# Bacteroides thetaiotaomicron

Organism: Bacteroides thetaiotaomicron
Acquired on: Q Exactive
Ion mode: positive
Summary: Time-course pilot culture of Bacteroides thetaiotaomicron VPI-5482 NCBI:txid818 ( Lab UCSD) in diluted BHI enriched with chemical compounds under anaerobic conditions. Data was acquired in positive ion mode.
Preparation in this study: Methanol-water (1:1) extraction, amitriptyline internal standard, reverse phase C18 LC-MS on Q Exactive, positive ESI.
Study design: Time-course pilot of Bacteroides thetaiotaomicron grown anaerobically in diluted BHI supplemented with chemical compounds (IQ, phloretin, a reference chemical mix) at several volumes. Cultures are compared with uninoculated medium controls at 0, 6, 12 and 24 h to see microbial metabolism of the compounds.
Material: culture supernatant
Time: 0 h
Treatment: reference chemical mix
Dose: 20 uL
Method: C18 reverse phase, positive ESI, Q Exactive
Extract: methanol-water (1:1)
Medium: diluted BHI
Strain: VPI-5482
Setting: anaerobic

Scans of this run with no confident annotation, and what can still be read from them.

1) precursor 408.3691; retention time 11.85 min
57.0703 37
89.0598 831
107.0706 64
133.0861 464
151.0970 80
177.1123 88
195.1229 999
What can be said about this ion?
[M+NH4]+ of C22H46O5; a weak lead is 2-[2-[2-(2-tetradecoxyethoxy)ethoxy]ethoxy]ethanol, CCCCCCCCCCCCCCOCCOCCOCCOCCO or something close to it. Likely class: Organooxygen compounds.
Ranked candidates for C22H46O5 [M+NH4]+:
- 0.64 2-[2-[2-(2-tetradecoxyethoxy)ethoxy]ethoxy]ethanol, CCCCCCCCCCCCCCOCCOCCOCCOCCO
- 0.36 not listed
Fragment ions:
- 107.0706: C4H11O3+
- 151.0970: C6H15O4+
- 195.1229: C8H19O5+

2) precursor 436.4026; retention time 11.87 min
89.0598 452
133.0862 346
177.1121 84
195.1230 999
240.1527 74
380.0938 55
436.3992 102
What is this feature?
Low-mass fragments fit 133.0862 C6H13O3+, 89.0598 C4H9O2+. Possible markers: 133.0862 (polyethylene glycol unit), 89.0598 (polyethylene glycol unit). No confident formula. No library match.

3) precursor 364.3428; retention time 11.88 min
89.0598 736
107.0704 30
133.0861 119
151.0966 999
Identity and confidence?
[M+NH4]+ of C20H42O4; a weak lead is 2-[2-(2-tetradecoxyethoxy)ethoxy]ethanol, CCCCCCCCCCCCCCOCCOCCOCCO or something close to it. Likely class: Organooxygen compounds.
Ranked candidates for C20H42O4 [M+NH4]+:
- 0.59 2-[2-(2-tetradecoxyethoxy)ethoxy]ethanol, CCCCCCCCCCCCCCOCCOCCOCCO
- 0.41 not listed
Fragment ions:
- 151.0966: C6H15O4+

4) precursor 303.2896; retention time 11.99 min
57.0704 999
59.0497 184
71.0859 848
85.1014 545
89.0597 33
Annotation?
[M+H]+ of C18H38O3; a weak lead is 1-(1-dodecoxypropan-2-yloxy)propan-2-ol, CCCCCCCCCCCCOCC(C)OCC(C)O or something close to it. Likely class: Organooxygen compounds.
Ranked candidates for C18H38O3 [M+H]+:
- 0.51 1-(1-dodecoxypropan-2-yloxy)propan-2-ol, CCCCCCCCCCCCOCC(C)OCC(C)O
- 0.08 2-(2-dodecoxypropoxy)propan-1-ol, CCCCCCCCCCCCOC(C)COC(C)CO
- 0.03 2-(2-tetradecoxyethoxy)ethanol, CCCCCCCCCCCCCCOCCOCCO
- 0.38 not listed
Fragment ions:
- 57.0704: C4H9+
- 59.0497: C3H7O+
- 71.0859: C5H11+
- 85.1014: C6H13+

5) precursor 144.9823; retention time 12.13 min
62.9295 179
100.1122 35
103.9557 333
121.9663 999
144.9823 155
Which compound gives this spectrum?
Likely inorganic or metal-containing ion.

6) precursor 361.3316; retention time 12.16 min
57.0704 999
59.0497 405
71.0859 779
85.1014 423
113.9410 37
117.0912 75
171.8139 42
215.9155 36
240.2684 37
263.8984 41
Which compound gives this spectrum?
[M+H]+ of C21H44O4; a weak lead is 1-[1-(1-dodecoxypropan-2-yloxy)propan-2-yloxy]propan-2-ol, CCCCCCCCCCCCOCC(C)OCC(C)OCC(C)O or something close to it. Likely class: Organooxygen compounds.
Ranked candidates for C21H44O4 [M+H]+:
- 0.53 1-[1-(1-dodecoxypropan-2-yloxy)propan-2-yloxy]propan-2-ol, CCCCCCCCCCCCOCC(C)OCC(C)OCC(C)O
- 0.08 2-[2-(2-dodecoxypropoxy)propoxy]propan-1-ol, CCCCCCCCCCCCOC(C)COC(C)COC(C)CO
- 0.39 not listed
Fragment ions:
- 57.0704: C4H9+
- 59.0497: C3H7O+
- 71.0859: C5H11+
- 85.1014: C6H13+
- 117.0912: C6H13O2+

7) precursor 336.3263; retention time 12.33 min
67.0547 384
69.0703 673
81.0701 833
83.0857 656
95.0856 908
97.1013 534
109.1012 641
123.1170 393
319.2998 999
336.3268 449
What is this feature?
Tentatively the lipid FA 22:2 amide (C22H41NO, [M+H]+).
Fragment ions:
- 67.0547: C5H7+
- 69.0703: C5H9+
- 81.0701: C6H9+
- 83.0857: C6H11+
- 95.0856: C7H11+
- 97.1013: C7H13+
- 109.1012: C8H13+
- 123.1170: C9H15+
- 319.2998: C22H39O+ loss of NH3
- 336.3268: precursor

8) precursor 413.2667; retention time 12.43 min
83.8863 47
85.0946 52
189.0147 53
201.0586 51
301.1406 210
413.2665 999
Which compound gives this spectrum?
[M+Na]+ of C24H38O4; a weak lead is Dioctyl Phthalate, CCCCCCCCOC(=O)c1ccccc1C(=O)OCCCCCCCC or something close to it. Likely class: Benzene and substituted derivatives.
Ranked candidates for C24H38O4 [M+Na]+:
- 0.46 Dioctyl Phthalate, CCCCCCCCOC(=O)c1ccccc1C(=O)OCCCCCCCC
- 0.11 Diisooctyl phthalate, CC(C)CCCCCOC(=O)c1ccccc1C(=O)OCCCCCC(C)C
- 0.04 CCCCCCC(C)OC(=O)c1ccccc1C(=O)OC(C)CCCCCC
- 0.39 not listed
Fragment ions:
- 301.1406: C16H22NaO4+
- 413.2665: precursor

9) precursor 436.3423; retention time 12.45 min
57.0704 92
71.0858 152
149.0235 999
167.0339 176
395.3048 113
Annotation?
Ion C26H46NO4+, likely [M+NH4]+ of C26H42O4; structure open. Likely class: Benzene and substituted derivatives.
Ranked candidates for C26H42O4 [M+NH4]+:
- 0.11 Dinonyl phthalate, CCCCCCCCCOC(=O)c1ccccc1C(=O)OCCCCCCCCC
- 0.05 Octyl decyl phthalate, CCCCCCCCCCOC(=O)c1ccccc1C(=O)OCCCCCCCC
- 0.04 1-O-heptyl 2-O-undecyl benzene-1,2-dicarboxylate, CCCCCCCCCCCOC(=O)c1ccccc1C(=O)OCCCCCCC
- 0.03 bis(2-ethylheptyl) benzene-1,2-dicarboxylate, CCCCCC(CC)COC(=O)c1ccccc1C(=O)OCC(CC)CCCCC
- 0.77 not listed
Fragment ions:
- 57.0704: C4H9+
- 71.0858: C5H11+
- 149.0235: C8H5O3+
- 167.0339: C8H7O4+

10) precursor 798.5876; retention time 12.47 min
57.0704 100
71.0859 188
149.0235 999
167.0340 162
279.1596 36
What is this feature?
Low-mass fragments fit 71.0859 C5H11+, 57.0704 C4H9+. No confident formula. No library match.

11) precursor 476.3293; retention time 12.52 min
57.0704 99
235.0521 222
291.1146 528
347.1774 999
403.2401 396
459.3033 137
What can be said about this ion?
Tentatively bis(2,4-ditert-butylphenyl) hydrogen phosphite, CC(C)(C)c1ccc(OP(O)Oc2ccc(C(C)(C)C)cc2C(C)(C)C)c(C(C)(C)C)c1 (C28H43O3P, [M+NH4]+). Likely class: Benzene and substituted derivatives.
Ranked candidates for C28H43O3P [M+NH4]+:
- 0.57 bis(2,4-ditert-butylphenyl) hydrogen phosphite, CC(C)(C)c1ccc(OP(O)Oc2ccc(C(C)(C)C)cc2C(C)(C)C)c(C(C)(C)C)c1
- 0.43 not listed
Fragment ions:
- 57.0704: C4H9+
- 235.0521: C12H12O3P+
- 291.1146: C16H20O3P+
- 347.1774: C20H28O3P+
- 403.2401: C24H36O3P+ loss of C4H11N
- 459.3033: C28H44O3P+ loss of NH3

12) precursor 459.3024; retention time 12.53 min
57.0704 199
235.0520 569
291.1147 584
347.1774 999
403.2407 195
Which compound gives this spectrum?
Ion C28H44O3P+, likely [M+H]+ of C28H43O3P; structure open. Likely class: Benzene and substituted derivatives.
Ranked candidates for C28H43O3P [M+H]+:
- 0.49 bis(2,4-ditert-butylphenyl) hydrogen phosphite, CC(C)(C)c1ccc(OP(O)Oc2ccc(C(C)(C)C)cc2C(C)(C)C)c(C(C)(C)C)c1
- 0.03 bis(3,5-ditert-butylphenyl) hydrogen phosphite, CC(C)(C)c1cc(OP(O)Oc2cc(C(C)(C)C)cc(C(C)(C)C)c2)cc(C(C)(C)C)c1
- 0.03 bis(3,4-ditert-butylphenyl) hydrogen phosphite, CC(C)(C)c1ccc(OP(O)Oc2ccc(C(C)(C)C)c(C(C)(C)C)c2)cc1C(C)(C)C
- 0.45 not listed
Fragment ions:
- 57.0704: C4H9+
- 235.0520: C12H12O3P+
- 291.1147: C16H20O3P+
- 347.1774: C20H28O3P+
- 403.2407: C24H36O3P+ loss of C4H8

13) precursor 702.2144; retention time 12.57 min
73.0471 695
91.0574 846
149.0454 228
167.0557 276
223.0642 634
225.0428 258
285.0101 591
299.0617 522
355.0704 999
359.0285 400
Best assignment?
Likely siloxane background ion.

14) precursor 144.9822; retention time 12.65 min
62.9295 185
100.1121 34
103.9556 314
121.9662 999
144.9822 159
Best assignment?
Likely inorganic or metal-containing ion.

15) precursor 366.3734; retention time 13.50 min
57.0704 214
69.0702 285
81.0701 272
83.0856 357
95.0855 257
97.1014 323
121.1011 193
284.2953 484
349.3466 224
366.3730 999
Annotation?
Tentatively the lipid FA 24:1 amide (C24H47NO, [M+H]+).
Fragment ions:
- 57.0704: C4H9+
- 69.0702: C5H9+
- 81.0701: C6H9+
- 83.0856: C6H11+
- 95.0855: C7H11+
- 97.1014: C7H13+
- 121.1011: C9H13+
- 284.2953: C18H38NO+ loss of C6H10
- 349.3466: C24H45O+ loss of NH3
- 366.3730: precursor
